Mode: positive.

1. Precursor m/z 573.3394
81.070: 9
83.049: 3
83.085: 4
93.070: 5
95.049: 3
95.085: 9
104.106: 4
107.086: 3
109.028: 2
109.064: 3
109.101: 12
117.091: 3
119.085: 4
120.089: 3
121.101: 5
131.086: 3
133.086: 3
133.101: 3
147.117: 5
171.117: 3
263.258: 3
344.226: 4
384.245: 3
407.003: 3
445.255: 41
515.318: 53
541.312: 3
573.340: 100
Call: Ion C31H50NaO8+, likely [M+Na]+ of C31H50O8; structure open. Confidence 0.71. tR 10.5 min.

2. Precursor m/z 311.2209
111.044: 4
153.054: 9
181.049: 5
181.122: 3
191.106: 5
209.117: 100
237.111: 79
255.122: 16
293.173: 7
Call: Tentative composition C18H31O4+. This scan alone may not settle the call. Confidence 0.75. tR 10.7 min.

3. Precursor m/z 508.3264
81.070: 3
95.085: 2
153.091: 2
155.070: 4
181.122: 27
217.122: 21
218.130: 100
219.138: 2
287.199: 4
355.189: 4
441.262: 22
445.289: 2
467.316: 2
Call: Tentative formulas, best first: C28H46NO7+ 0.83. tR 10.8 min.

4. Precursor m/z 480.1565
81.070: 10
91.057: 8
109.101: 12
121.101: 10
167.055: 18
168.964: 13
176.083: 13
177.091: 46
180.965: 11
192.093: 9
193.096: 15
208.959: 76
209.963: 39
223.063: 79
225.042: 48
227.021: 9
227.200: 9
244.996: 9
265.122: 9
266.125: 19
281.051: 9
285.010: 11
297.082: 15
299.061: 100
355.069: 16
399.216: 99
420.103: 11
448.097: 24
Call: By mass alone: 109.101 C8H13+, 81.070 C6H9+. tR 10.9 min.

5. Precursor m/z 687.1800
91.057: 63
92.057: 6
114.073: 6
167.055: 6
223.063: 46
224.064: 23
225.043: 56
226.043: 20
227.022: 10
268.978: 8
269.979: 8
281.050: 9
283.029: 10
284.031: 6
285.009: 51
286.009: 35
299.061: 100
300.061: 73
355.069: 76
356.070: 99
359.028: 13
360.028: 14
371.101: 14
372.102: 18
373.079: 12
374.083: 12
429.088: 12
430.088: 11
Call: Likely siloxane background ion. Confidence 0.95. tR 11.1 min.

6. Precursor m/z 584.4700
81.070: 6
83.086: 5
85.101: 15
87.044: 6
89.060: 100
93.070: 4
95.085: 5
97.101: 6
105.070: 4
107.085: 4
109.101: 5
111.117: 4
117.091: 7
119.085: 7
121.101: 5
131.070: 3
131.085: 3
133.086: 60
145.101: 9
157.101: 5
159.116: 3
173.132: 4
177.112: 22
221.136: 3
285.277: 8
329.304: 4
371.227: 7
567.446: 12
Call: Tentatively CCCCCCCCCCCCCCOCCOCCOCCOCCOCCOCCOCCOCCO or a related isomer (C30H62O9, [M+NH4]+). Likely class: Organooxygen compounds. Confidence 0.63. tR 11.3 min.
Possible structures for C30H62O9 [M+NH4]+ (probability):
- 0.63 CCCCCCCCCCCCCCOCCOCCOCCOCCOCCOCCOCCOCCO
- 0.37 other

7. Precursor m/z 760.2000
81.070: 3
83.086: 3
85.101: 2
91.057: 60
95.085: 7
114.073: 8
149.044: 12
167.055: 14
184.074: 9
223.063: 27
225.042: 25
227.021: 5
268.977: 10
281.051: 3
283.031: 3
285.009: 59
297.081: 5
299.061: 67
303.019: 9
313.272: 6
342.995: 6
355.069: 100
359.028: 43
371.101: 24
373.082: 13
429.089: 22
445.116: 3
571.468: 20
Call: Likely siloxane background ion. Confidence 0.95. tR 11.6 min.

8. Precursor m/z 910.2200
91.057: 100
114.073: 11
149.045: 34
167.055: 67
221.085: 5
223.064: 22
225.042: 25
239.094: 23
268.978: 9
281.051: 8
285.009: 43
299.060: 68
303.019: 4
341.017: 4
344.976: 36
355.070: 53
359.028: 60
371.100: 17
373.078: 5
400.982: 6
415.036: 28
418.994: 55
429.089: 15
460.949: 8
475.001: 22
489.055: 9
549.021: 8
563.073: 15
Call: Likely siloxane background ion. Confidence 0.95. tR 11.7 min.

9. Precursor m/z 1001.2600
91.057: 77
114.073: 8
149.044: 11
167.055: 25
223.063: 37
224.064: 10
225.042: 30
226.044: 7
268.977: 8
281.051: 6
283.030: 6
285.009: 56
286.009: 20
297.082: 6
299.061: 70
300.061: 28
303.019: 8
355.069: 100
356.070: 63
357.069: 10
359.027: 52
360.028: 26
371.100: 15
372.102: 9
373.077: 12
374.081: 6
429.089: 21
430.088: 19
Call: Likely siloxane background ion. Confidence 0.95. tR 11.9 min.

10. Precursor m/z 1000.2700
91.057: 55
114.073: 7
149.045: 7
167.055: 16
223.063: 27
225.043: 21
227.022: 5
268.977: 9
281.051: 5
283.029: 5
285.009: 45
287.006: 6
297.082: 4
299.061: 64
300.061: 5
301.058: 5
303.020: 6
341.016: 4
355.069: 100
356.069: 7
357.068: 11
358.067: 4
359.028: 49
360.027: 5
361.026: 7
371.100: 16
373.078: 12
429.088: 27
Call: Likely siloxane background ion. Confidence 0.95. tR 11.9 min.

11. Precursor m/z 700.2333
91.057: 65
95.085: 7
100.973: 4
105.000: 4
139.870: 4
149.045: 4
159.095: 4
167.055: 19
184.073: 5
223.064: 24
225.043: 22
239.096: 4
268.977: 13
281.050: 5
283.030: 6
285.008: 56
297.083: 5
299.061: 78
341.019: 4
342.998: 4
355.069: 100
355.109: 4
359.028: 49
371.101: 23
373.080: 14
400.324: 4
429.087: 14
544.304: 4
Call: Likely siloxane background ion. Confidence 0.95. tR 11.9 min.

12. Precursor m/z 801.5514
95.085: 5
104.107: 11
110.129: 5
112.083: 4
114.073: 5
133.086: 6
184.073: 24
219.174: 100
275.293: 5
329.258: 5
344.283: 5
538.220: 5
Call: By mass alone: 104.107 C5H14NO+, 95.085 C7H11+. tR 12.0 min.

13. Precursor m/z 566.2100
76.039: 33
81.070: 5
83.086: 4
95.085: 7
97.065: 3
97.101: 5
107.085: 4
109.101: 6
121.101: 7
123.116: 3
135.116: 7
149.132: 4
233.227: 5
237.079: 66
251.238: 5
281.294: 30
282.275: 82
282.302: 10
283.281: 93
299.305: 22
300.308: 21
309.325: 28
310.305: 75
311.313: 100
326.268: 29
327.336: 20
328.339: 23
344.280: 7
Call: By mass alone: 135.116 C10H15+, 109.101 C8H13+, 95.085 C7H11+, 81.070 C6H9+, 76.039 C2H6NO2+. tR 12.1 min.

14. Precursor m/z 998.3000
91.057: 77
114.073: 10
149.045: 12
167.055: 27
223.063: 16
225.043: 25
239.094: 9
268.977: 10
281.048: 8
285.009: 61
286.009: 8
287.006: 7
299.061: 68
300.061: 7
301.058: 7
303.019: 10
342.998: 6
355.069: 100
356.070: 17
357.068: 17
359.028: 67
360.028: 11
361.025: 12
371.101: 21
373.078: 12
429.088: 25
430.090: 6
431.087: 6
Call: Likely siloxane background ion. Confidence 0.95. tR 12.3 min.

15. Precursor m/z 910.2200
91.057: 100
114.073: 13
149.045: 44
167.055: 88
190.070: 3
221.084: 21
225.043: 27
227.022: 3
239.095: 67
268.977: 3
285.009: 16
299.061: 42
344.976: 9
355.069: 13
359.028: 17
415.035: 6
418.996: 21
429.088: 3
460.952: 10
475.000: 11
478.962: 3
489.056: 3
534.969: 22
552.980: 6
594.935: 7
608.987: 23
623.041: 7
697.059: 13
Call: Likely siloxane background ion. Confidence 0.95. tR 12.5 min.

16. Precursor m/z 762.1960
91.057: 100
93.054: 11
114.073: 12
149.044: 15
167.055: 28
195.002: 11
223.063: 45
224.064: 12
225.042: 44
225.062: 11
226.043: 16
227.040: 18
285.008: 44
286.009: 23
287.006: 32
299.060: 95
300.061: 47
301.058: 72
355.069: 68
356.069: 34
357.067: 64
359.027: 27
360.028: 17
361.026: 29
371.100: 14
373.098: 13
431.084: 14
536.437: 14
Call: By mass alone: 149.044 C5H9O5+, 93.054 C3H9O3+. tR 12.7 min.

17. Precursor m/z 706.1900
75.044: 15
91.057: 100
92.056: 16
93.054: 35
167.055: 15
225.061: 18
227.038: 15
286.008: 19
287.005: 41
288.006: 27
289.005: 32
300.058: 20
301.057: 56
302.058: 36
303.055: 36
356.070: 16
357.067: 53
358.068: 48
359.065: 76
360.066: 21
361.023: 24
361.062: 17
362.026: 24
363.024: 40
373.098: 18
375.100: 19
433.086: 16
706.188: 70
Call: By mass alone: 93.054 C3H9O3+, 75.044 C3H7O2+. tR 12.7 min.

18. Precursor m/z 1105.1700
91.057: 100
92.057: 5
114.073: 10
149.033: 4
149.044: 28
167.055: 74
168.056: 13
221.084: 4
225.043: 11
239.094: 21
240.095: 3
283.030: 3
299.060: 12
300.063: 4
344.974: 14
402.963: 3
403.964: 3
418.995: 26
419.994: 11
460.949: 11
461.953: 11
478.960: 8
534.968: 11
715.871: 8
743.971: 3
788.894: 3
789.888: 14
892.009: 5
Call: Likely siloxane background ion. Confidence 0.95. tR 12.8 min.

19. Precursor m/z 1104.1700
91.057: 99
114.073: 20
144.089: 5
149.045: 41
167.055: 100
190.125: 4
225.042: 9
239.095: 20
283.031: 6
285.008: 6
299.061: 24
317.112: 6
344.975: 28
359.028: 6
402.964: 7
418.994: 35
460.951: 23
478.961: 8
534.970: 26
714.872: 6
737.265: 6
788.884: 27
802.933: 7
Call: Likely siloxane background ion. Confidence 0.95. tR 12.9 min.

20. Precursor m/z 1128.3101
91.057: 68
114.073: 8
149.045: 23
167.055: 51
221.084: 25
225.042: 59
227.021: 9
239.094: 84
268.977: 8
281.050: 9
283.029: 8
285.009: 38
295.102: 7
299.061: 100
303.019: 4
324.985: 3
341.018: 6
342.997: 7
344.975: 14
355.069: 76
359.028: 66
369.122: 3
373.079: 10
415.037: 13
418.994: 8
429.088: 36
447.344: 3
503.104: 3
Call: Likely siloxane background ion. Confidence 0.95. tR 12.9 min.

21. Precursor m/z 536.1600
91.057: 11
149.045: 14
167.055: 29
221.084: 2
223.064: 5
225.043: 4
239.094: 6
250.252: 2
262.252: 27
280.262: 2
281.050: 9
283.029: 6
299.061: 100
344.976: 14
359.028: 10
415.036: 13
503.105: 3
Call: Likely siloxane background ion. Confidence 0.95. tR 13.0 min.
